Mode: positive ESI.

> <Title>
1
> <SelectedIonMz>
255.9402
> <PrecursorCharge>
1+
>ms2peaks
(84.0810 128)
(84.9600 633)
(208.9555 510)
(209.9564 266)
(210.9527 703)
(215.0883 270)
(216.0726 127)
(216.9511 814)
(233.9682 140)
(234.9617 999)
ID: Likely inorganic or metal-containing ion. RT = 12 s

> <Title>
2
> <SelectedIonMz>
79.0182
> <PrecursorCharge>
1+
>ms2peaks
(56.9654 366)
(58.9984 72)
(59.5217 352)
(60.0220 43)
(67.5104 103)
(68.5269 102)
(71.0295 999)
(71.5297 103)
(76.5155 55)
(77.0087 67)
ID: Ion formula probably C5H3O+. Possibly formed in the source. Some main peaks are unassigned, so the spectrum may be mixed. RT = 14 s

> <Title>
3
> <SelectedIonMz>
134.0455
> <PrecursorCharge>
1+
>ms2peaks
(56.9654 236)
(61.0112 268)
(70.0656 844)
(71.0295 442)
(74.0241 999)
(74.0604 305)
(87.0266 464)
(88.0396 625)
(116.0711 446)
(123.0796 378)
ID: Main product ions: 88.0396 C3H6NO2+, 74.0241 C2H4NO2+. [M+H]+ of C4H7NO4, probably Aspartic acid, NC(CC(=O)O)C(=O)O. RT = 18 s

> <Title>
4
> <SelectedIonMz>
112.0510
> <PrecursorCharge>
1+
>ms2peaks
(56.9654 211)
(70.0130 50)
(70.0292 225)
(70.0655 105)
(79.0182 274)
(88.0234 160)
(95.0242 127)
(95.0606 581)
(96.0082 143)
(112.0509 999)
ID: Fragment formulas: 95.0242 C4H3N2O+, 70.0292 C3H4NO+. C4H6N3O+; most likely C4H5N3O as [M+H]+. No structure assigned. RT = 20 s

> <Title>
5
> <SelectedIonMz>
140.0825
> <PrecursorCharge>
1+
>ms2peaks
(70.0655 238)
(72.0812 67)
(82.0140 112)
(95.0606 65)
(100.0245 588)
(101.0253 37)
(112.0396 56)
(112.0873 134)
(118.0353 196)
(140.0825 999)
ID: Main product ions: 112.0873 C5H10N3+, 95.0606 C5H7N2+, 72.0812 C4H10N+, 70.0655 C4H8N+. C6H10N3O+; most likely C6H9N3O as [M+H]+. No structure assigned. RT = 25 s

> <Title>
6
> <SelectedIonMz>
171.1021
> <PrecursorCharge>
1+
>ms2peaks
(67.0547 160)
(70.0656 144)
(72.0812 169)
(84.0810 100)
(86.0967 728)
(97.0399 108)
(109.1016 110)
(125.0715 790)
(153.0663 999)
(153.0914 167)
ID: Precursor loses H2O to 153.0914. By mass alone: 125.0715 C6H9N2O+, 109.1016 C8H13+, 97.0399 C4H5N2O+, 67.0547 C5H7+. RT = 30 s

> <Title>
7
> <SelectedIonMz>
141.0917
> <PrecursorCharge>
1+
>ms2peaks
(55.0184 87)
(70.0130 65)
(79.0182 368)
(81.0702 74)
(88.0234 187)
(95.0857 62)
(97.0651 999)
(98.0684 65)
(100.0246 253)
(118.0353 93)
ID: Main product ions: 97.0651 C6H9O+, 81.0702 C6H9+, 79.0182 C5H3O+, 55.0184 C3H3O+. Ion formula probably C8H13O2+. RT = 43 s

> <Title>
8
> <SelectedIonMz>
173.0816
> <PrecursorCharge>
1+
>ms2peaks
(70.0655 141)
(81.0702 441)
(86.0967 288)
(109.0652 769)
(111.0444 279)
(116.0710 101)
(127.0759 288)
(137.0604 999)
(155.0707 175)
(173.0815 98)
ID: Precursor loses H2O to 155.0707, 2 H2O to 137.0604, CH2O2 to 127.0759, CH2O2 + H2O to 109.0652. By mass alone: 155.0707 C8H11O3+, 127.0759 C7H11O2+, 116.0710 C5H10NO2+, 111.0444 C6H7O2+, 109.0652 C7H9O+, 81.0702 C6H9+, 70.0655 C4H8N+. RT = 45 s

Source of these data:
Source: Mus musculus
Mass spectrometer: Q-Exactive
Preparation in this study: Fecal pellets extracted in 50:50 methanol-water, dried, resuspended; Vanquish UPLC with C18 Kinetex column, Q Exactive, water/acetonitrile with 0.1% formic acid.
Material: feces
Project: assorted dataset
